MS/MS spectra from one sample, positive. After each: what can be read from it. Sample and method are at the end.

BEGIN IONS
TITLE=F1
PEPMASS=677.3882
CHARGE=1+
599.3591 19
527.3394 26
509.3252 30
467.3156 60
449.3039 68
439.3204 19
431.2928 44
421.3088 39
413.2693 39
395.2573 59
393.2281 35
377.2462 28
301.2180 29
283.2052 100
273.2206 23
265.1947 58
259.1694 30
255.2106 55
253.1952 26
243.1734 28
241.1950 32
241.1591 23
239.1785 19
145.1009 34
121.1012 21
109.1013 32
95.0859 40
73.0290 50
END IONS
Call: C37H57O11+; most likely C37H56O11 as [M+H]+. No structure assigned. Retention 5.5 min.

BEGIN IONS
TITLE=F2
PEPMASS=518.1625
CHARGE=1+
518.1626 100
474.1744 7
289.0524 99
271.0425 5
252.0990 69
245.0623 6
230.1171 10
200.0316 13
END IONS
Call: Best ion formula, uncertain: C23H29NNaO11+. This ion alone may not settle the call. Retention 5.3 min.

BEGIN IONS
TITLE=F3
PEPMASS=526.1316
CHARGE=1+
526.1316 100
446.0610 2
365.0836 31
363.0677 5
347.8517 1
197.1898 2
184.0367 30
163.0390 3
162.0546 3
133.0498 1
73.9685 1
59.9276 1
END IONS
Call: Best ion formula, uncertain: C24H25NNaO11+. This ion alone may not settle the call. Retention 4.8 min.

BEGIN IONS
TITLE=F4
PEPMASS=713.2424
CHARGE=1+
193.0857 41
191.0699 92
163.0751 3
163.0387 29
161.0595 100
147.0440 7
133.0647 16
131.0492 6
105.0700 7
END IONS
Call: Fragments with one fitting formula: 105.0700 C8H9+. Ranked ion formulas (unconfirmed): C36H41O15+, score 0.44; C34H42NaO15+, score 0.12. Retention 4.9 min.

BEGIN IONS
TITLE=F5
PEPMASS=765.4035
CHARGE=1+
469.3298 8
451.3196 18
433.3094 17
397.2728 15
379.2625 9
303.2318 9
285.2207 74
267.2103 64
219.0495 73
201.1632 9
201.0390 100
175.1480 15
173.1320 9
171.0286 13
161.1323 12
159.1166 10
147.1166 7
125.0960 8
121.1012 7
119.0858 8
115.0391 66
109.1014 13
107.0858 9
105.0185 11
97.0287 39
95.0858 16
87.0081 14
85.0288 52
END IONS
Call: Peaks explained: 285.2207 C20H29O+, 219.0495 C8H11O7+, 201.0390 C8H9O6+. C40H61O14+; most likely C40H60O14 as [M+H]+. No structure assigned. Retention 6.0 min.

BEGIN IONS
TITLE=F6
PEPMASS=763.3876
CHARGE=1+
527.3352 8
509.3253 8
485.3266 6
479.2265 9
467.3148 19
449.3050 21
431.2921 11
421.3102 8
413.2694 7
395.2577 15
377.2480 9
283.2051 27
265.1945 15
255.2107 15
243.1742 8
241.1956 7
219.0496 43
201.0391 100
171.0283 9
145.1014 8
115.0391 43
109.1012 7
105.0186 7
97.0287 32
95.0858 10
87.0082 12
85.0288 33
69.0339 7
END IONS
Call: Fragments: 219.0496 C8H11O7+, 201.0391 C8H9O6+, 115.0391 C5H7O3+, 85.0288 C4H5O2+. C40H59O14+; most likely C40H58O14 as [M+H]+. No structure assigned. Retention 5.9 min.

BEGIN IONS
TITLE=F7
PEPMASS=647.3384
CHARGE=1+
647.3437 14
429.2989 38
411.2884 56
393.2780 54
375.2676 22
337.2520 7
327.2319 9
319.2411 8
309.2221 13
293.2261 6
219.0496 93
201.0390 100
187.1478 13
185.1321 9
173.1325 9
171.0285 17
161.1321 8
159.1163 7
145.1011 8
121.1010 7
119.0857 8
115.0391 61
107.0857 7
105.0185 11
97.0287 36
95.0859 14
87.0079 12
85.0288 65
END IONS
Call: Fragments: 411.2884 C27H39O3+, 393.2780 C27H37O2+, 219.0496 C8H11O7+, 201.0390 C8H9O6+, 115.0391 C5H7O3+, 85.0288 C4H5O2+. Best ion formula, uncertain: C35H51O11+. Retention 5.3 min.

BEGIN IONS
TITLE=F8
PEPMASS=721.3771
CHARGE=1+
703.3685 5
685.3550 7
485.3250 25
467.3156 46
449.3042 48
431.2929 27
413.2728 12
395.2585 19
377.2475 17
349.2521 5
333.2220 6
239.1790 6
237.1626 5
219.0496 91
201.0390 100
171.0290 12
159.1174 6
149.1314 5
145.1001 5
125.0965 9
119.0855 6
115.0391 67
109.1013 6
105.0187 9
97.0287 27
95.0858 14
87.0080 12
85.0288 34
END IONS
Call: Peaks explained: 467.3156 C30H43O4+, 449.3042 C30H41O3+, 219.0496 C8H11O7+, 201.0390 C8H9O6+, 115.0391 C5H7O3+, 85.0288 C4H5O2+. Best ion formula, uncertain: C38H57O13+. Retention 4.9 min.

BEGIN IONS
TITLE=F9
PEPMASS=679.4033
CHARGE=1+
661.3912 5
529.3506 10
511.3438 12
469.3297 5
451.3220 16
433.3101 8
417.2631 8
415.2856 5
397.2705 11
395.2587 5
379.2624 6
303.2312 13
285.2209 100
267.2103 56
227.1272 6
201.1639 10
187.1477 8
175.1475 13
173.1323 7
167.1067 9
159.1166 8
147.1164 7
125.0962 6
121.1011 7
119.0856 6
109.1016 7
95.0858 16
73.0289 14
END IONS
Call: Assigned ions: 451.3220 C30H43O3+, 285.2209 C20H29O+, 267.2103 C20H27+, 95.0858 C7H11+. C37H59O11+; most likely C37H58O11 as [M+H]+. No structure assigned. Retention 5.8 min.

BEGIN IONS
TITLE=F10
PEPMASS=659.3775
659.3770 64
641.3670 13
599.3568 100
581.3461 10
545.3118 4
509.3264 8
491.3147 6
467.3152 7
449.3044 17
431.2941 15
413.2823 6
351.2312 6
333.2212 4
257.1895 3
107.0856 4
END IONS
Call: Mass differences fit H2O to 641.3670, C2H4O2 to 599.3568. Peaks explained: 641.3670 C35H54NaO9+, 449.3044 C28H42NaO3+, 431.2941 C28H40NaO2+. Best ion formula, uncertain: C35H56NaO10+. Retention 5.6 min.

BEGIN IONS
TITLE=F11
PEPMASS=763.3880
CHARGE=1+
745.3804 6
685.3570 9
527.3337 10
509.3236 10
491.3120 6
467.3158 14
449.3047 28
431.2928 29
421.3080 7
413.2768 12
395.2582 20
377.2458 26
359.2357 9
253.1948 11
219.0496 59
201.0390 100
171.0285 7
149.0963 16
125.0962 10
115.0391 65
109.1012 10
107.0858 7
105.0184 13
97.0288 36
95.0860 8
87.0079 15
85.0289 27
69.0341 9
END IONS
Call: Fragments: 219.0496 C8H11O7+, 201.0390 C8H9O6+, 115.0391 C5H7O3+. C40H59O14+; most likely C40H58O14 as [M+H]+. No structure assigned. Retention 5.2 min.

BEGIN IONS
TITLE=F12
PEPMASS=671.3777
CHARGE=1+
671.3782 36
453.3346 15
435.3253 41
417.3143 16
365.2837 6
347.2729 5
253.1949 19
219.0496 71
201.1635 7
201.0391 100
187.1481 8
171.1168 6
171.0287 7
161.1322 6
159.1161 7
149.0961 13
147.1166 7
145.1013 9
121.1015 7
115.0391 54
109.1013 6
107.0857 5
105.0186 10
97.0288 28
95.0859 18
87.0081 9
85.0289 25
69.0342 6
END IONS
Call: Best ion formula, uncertain: C36H56NaO10+. This ion alone may not settle the call. Retention 5.9 min.

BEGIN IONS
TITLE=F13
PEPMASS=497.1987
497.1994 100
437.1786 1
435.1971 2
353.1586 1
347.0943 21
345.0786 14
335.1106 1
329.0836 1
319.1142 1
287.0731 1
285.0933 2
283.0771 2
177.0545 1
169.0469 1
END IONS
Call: Best ion formula, uncertain: C24H33O11+. A better scan would help confirm this. Retention 5.2 min.

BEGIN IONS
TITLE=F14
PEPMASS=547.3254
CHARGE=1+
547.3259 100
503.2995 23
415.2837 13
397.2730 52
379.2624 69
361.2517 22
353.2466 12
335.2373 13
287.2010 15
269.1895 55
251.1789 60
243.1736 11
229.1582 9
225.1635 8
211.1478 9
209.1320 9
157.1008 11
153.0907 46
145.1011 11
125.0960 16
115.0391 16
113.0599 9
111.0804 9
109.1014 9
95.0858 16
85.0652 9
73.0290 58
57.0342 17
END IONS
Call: Mass differences fit C5H8O4 to 415.2837. Main product ions: 379.2624 C26H35O2+, 251.1789 C19H23+. Best ion formula, uncertain: C31H47O8+. Retention 5.9 min.

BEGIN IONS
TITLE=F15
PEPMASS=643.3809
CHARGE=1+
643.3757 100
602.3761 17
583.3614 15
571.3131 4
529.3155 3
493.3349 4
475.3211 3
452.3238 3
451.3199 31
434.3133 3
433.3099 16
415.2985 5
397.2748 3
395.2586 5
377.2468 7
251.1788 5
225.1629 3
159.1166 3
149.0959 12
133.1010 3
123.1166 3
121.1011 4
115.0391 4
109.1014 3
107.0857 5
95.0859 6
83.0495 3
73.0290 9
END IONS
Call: Mass differences fit C2H4O2 to 583.3614. Fragments with one fitting formula: 107.0857 C8H11+, 95.0859 C7H11+, 73.0290 C3H5O2+. Retention 5.9 min.

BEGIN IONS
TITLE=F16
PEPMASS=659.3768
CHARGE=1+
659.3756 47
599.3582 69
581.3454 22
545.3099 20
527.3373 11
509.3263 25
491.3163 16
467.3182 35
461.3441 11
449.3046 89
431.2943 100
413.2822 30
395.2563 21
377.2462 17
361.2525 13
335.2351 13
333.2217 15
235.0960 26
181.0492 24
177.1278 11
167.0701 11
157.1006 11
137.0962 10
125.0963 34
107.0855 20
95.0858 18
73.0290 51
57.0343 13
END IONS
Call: Mass differences fit C2H4O2 to 599.3582, C5H8O4 to 527.3373. Best ion formula, uncertain: C37H55O10+. This ion alone may not settle the call. Retention 4.9 min.

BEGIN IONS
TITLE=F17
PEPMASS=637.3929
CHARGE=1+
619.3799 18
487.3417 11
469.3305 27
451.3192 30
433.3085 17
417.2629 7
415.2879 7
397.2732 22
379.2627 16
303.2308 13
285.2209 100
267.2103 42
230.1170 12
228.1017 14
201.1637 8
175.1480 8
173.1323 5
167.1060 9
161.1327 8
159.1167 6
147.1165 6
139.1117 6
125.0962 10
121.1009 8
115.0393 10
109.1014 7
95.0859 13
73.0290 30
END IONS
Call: Main product ions: 469.3305 C30H45O4+, 397.2732 C26H37O3+, 285.2209 C20H29O+, 267.2103 C20H27+, 95.0859 C7H11+, 73.0290 C3H5O2+. C35H57O10+; most likely C35H56O10 as [M+H]+. No structure assigned. Retention 5.7 min.

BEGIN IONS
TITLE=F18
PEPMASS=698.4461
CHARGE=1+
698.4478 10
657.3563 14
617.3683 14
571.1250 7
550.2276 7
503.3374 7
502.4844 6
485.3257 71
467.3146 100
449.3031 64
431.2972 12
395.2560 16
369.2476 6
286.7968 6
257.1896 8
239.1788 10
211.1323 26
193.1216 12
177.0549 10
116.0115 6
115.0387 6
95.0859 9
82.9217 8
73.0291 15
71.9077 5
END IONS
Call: Fragments with one fitting formula: 115.0387 C5H7O3+, 95.0859 C7H11+, 73.0291 C3H5O2+. Retention 5.3 min.

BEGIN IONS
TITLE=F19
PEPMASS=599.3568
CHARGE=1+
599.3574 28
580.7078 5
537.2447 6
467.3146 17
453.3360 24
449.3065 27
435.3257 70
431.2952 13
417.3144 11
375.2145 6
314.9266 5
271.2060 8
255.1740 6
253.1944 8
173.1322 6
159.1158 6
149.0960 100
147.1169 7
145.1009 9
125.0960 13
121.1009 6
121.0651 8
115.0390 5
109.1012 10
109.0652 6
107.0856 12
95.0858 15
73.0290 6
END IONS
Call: Mass differences fit C5H8O4 to 467.3146. Main product ions: 435.3257 C30H43O2+, 149.0960 C10H13O+. Best ion formula, uncertain: C35H51O8+. Retention 5.8 min.

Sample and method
Sample origin: Actaea racemosa
Instrument: Orbitrap Fusion
Study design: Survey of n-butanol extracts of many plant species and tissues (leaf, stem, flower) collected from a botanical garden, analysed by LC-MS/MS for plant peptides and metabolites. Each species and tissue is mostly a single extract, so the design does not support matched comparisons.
Material: stem
Setting: botanical garden, adult live plants
Dataset: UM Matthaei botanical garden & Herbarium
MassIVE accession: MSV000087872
